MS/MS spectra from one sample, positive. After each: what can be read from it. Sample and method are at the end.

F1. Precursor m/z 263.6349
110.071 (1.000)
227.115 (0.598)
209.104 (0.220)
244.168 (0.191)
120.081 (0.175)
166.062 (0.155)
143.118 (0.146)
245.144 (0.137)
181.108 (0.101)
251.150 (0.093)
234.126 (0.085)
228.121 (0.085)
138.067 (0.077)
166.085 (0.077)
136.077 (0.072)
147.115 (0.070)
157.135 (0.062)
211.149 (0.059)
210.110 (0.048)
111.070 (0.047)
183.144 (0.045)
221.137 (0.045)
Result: No formula scored well. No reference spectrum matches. Observed at 2.6 min.

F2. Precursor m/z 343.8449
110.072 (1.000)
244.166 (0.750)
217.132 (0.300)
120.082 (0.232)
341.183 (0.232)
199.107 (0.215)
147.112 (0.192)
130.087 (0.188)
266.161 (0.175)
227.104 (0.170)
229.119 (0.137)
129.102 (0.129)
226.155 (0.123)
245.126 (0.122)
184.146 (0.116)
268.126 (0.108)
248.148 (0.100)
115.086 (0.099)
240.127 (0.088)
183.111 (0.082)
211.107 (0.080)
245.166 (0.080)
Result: By mass alone: 129.102 C6H13N2O+, 115.086 C5H11N2O+. No formula scored well. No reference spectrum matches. Observed at 2.7 min.

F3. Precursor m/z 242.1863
225.159 (1.000) = C12H21N2O2+ loss of NH3
152.143 (0.514) = C10H18N+ loss of C2H6N2O2
197.164 (0.477) = C11H21N2O+ loss of CH3NO
141.103 (0.449) = C7H13N2O+
226.164 (0.230)
112.077 (0.138) = C6H10NO+
170.107 (0.122)
113.108 (0.120) = C6H13N2+
113.036 (0.113)
242.189 (0.105) = C12H24N3O2+ (precursor)
180.140 (0.093)
120.082 (0.069)
129.102 (0.066) = C6H13N2O+
142.106 (0.065)
198.166 (0.061)
103.054 (0.059) = C8H7+
175.121 (0.058)
110.071 (0.058) = C5H8N3+
143.113 (0.051)
96.081 (0.049) = C6H10N+
169.098 (0.046) = C8H13N2O2+ loss of C4H11N
130.096 (0.045)
Result: C12H24N3O2+; most likely C12H23N3O2 as [M+H]+. No structure assigned. Estimated probability 0.84. Observed at 2.3 min.
Candidates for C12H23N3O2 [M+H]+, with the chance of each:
  3-(4-aminobutyl)-6-(2-methylpropyl)piperazine-2,5-dione, CC(C)CC1NC(=O)C(CCCCN)NC1=O (0.25)
  3-(4-aminobutyl)-6-[(2S)-butan-2-yl]piperazine-2,5-dione, CCC(C)C1NC(=O)C(CCCCN)NC1=O (in silico) (0.06)
  not listed (0.69)

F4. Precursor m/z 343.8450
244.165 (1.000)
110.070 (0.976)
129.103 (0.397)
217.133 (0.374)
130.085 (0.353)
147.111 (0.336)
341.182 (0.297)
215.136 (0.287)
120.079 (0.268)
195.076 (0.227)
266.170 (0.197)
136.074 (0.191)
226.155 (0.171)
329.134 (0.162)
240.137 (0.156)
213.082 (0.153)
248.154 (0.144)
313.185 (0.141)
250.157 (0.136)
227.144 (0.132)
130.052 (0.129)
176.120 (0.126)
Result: By mass alone: 129.103 C6H13N2O+. No formula scored well. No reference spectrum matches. Observed at 2.6 min.

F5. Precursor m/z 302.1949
302.195 (1.000) = C15H28NO5+ (precursor)
102.092 (0.864) = C5H12NO+
123.117 (0.330) = C9H15+
103.094 (0.077)
156.072 (0.075)
101.023 (0.075) = C4H5O3+
128.108 (0.071)
136.073 (0.069)
181.098 (0.064)
186.127 (0.062) = C13H16N+
247.130 (0.060)
166.097 (0.058)
114.073 (0.055)
284.174 (0.051)
262.157 (0.050)
171.099 (0.048)
270.133 (0.047)
175.121 (0.046)
110.071 (0.045)
187.145 (0.045)
120.077 (0.044)
251.117 (0.043)
Result: Tentative composition C15H28NO5+. A better scan would help confirm this. Estimated probability 0.81. Observed at 2.7 min.
Candidates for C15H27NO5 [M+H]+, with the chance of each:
  CCON1C(C)(C)CC(OC(=O)CCC(=O)O)CC1(C)C (0.07)
  CC1(C)CC(OC(=O)CCC(=O)O)CC(C)(C)N1CCO (0.07)
  not listed (0.86)

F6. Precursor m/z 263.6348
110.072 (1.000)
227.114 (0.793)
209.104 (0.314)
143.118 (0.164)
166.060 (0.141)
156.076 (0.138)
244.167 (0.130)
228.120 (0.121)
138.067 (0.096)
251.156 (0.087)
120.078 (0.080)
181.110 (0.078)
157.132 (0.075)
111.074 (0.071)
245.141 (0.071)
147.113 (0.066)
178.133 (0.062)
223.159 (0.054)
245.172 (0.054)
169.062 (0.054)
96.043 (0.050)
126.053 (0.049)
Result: No formula scored well. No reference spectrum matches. Observed at 2.6 min.

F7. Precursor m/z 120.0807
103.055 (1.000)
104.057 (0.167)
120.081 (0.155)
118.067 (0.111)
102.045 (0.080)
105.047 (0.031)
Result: Composition C8H10N+; not identified further. A better scan would help confirm this. Observed at 2.5 min.

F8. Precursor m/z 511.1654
267.077 (1.000)
203.079 (0.236) = C9H12N2NaO2+
268.080 (0.131)
269.073 (0.045)
Result: Tentative composition C20H32N4NaO6S2+. Class: Carboxylic acids and derivatives. Estimated probability 0.88. Observed at 2.9 min.

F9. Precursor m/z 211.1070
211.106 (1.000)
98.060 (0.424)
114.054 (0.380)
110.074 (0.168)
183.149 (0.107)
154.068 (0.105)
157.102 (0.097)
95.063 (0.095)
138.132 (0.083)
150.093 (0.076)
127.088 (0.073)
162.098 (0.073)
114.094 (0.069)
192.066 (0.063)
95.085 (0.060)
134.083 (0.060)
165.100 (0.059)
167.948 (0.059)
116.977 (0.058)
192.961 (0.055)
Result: Tentative composition C10H15N2O3+. A better scan would help confirm this. Observed at 2.9 min.

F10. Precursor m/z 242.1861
225.159 (1.000) = C12H21N2O2+ loss of NH3
141.103 (0.604) = C7H13N2O+
197.164 (0.440) = C11H21N2O+ loss of CH3NO
152.144 (0.435) = C10H18N+ loss of C2H6N2O2
112.076 (0.222) = C6H10NO+
113.108 (0.179) = C6H13N2+
226.164 (0.157)
113.035 (0.139) = C4H5N2O2+
180.137 (0.105)
242.188 (0.093) = C12H24N3O2+ (precursor)
198.169 (0.090)
170.106 (0.079)
169.097 (0.076) = C8H13N2O2+ loss of C4H11N
124.077 (0.062) = C7H10NO+
142.102 (0.059)
153.143 (0.055)
125.072 (0.035)
110.072 (0.032)
175.118 (0.030)
Result: C12H24N3O2+; most likely C12H23N3O2 as [M+H]+. No structure assigned. Estimated probability 0.85. Observed at 2.3 min.
Candidates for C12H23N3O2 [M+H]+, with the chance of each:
  3-(4-aminobutyl)-6-(2-methylpropyl)piperazine-2,5-dione, CC(C)CC1NC(=O)C(CCCCN)NC1=O (0.25)
  3-(4-aminobutyl)-6-[(2S)-butan-2-yl]piperazine-2,5-dione, CCC(C)C1NC(=O)C(CCCCN)NC1=O (in silico) (0.06)
  not listed (0.69)

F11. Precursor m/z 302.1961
102.091 (1.000) = C5H12NO+
123.117 (0.419) = C9H15+
302.196 (0.315) = C15H28NO5+ (precursor)
128.109 (0.114)
156.079 (0.055)
103.095 (0.054)
124.123 (0.052)
115.052 (0.041)
185.107 (0.036)
129.106 (0.034)
Result: Tentative composition C15H28NO5+. A better scan would help confirm this. Estimated probability 0.89. Observed at 2.8 min.
Candidates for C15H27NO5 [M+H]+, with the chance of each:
  CC1(C)CC(OC(=O)CCC(=O)O)CC(C)(C)N1CCO (0.11)
  CCON1C(C)(C)CC(OC(=O)CCC(=O)O)CC1(C)C (0.11)
  not listed (0.78)

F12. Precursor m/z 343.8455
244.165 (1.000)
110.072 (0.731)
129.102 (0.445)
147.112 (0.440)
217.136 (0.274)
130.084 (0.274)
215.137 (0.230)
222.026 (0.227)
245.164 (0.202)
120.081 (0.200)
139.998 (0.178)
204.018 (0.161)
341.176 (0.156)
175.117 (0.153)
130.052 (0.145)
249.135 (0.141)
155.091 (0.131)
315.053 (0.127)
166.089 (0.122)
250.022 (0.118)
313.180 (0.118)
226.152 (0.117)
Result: By mass alone: 129.102 C6H13N2O+, 120.081 C8H10N+. Commonly read as 120.081 (phenylalanine immonium), though other structures fit. No formula scored well. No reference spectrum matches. Observed at 2.6 min.

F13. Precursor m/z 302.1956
102.091 (1.000) = C5H12NO+
302.195 (0.593) = C15H28NO5+ (precursor)
123.117 (0.384) = C9H15+
156.078 (0.172)
127.051 (0.120)
129.101 (0.091)
110.071 (0.087)
128.106 (0.077) = C7H14NO+
103.097 (0.060)
132.064 (0.048)
184.169 (0.047) = C11H22NO+
284.175 (0.042)
198.126 (0.037)
209.094 (0.034)
124.118 (0.031)
183.149 (0.031)
Result: Tentative composition C15H28NO5+. Estimated probability 0.84. Observed at 2.7 min.
Candidates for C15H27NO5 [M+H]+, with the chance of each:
  CC1(C)CC(OC(=O)CCC(=O)O)CC(C)(C)N1CCO (0.15)
  CCON1C(C)(C)CC(OC(=O)CCC(=O)O)CC1(C)C (0.10)
  not listed (0.75)

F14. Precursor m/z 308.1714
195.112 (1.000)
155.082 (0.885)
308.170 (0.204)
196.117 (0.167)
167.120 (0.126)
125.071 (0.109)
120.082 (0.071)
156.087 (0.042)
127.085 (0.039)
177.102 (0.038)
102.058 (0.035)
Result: By mass alone: 155.082 C7H11N2O2+, 125.071 C6H9N2O+. Ranked ion formulas (unconfirmed): C14H22N5O3+, score 0.23. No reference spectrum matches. Observed at 2.2 min.

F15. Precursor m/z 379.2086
232.142 (1.000)
379.210 (0.847) = C17H27N6O4+ (precursor)
169.106 (0.426)
215.115 (0.410)
362.181 (0.380) = C17H24N5O4+ loss of NH3
112.087 (0.276) = C5H10N3+
303.138 (0.185)
197.106 (0.180) = C13H13N2+
233.141 (0.178) = C14H19NO2+•
152.082 (0.169) = C7H10N3O+
154.099 (0.158)
166.087 (0.117)
363.185 (0.115)
155.079 (0.112) = C5H9N5O+•
110.072 (0.108) = C5H8N3+
319.173 (0.104)
136.075 (0.095) = C8H10NO+
345.156 (0.086)
163.082 (0.082) = C4H11N4O3+
168.073 (0.081)
193.092 (0.080) = C5H13N4O4+
214.129 (0.077) = C8H16N5O2+
Result: Tentatively Arg-Gly-Phe, NC(N)=NCCCC(N)C(=O)NCC(=O)NC(Cc1ccccc1)C(=O)O or a related isomer (C17H26N6O4, [M+H]+). Class: Polypeptides. Estimated probability 0.68. Observed at 2.2 min.
Candidates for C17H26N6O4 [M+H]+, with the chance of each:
  Arg-Gly-Phe, NC(N)=NCCCC(N)C(=O)NCC(=O)NC(Cc1ccccc1)C(=O)O (0.68)
  not listed (0.32)

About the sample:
Source: Cutibacterium acnes
MS platform: maXis
Sample: method: C18 reversed phase, maXis Q-TOF, ESI positive; treatment: monoculture; extract: methanol-water (4:1); medium: BHI with XAD16; setting: anaerobic; material: culture XAD16 extract; strain: KPA171202
Study: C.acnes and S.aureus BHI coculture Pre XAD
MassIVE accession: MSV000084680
